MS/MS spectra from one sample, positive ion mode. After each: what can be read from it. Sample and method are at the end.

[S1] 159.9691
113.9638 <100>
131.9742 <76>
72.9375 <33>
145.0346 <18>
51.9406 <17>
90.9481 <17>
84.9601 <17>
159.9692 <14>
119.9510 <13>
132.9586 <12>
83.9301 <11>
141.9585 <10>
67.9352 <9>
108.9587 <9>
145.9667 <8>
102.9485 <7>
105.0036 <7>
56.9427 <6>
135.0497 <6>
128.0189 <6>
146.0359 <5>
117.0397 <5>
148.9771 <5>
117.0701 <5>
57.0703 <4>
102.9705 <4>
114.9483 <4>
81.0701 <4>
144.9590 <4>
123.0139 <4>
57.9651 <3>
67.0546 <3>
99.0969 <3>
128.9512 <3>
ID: Likely inorganic or metal-containing ion. (p = 0.80). Retention 1277 s.

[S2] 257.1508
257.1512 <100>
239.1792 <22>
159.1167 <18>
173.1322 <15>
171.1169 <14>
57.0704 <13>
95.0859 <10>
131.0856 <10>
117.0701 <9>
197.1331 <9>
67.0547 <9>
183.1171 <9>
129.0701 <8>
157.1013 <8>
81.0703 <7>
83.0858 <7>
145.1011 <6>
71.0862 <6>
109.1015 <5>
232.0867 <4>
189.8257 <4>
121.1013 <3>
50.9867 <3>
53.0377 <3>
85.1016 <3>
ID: Best ion formula, uncertain: C15H22NaO2+. This ion alone may not settle the call. (p = 0.64). Retention 1275 s.
Fragment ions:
- 257.1512 C15H22NaO2+ (precursor)
- 197.1331 C15H17+ loss of H5NaO2
- 183.1171 C14H15+ loss of CH7NaO2
- 173.1322 C13H17+ loss of C2H5NaO2
- 171.1169 C13H15+ loss of C2H7NaO2
- 159.1167 C12H15+ loss of C3H7NaO2
- 157.1013 C12H13+
- 145.1011 C11H13+
- 131.0856 C10H11+
- 129.0701 C10H9+
- 121.1013 C9H13+
- 117.0701 C9H9+
- 109.1015 C8H13+
- 95.0859 C7H11+
- 85.1016 C6H13+
- 83.0858 C6H11+
- 81.0703 C6H9+
- 71.0862 C5H11+
- 67.0547 C5H7+
- 57.0704 C4H9+
- 53.0377 C4H5+

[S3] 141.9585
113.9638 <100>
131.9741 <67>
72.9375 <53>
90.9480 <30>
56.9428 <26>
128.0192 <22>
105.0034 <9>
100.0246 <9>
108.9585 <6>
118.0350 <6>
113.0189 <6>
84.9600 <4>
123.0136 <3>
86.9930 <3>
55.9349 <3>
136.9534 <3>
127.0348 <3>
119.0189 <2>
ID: Likely iron adduct ion: FeC3H4NO2+. (p = 0.93). Retention 1277 s.

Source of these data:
Species: Pavona decussata
Mass spectrometer: ThermoTM Q-ExactiveTM mass spectrometer
Preparation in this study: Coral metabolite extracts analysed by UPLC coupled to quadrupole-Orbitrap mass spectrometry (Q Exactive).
Sample: material: coral
Dataset: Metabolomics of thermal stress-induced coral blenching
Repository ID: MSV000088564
